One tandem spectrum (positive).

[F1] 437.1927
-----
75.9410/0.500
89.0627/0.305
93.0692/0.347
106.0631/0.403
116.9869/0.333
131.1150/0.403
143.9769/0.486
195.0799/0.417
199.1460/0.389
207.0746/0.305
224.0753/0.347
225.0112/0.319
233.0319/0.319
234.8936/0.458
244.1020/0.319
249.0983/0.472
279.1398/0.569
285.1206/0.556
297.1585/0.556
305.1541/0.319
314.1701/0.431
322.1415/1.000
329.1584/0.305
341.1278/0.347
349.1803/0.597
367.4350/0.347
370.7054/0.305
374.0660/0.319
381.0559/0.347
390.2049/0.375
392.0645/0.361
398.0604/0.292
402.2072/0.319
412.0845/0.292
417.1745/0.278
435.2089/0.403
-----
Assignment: Low-mass fragments fit 93.0692 C7H9+. Retention 137 s.

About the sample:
Sample origin: Homo sapiens
Acquired on: maXis
Study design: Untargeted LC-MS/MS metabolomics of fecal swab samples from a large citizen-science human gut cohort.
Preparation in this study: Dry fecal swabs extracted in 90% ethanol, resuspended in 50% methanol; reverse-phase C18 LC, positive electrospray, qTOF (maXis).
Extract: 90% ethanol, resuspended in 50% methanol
Clinical group: unhealthy (not otherwise specified)
Material: feces
Title: AmericanGut3K dataset
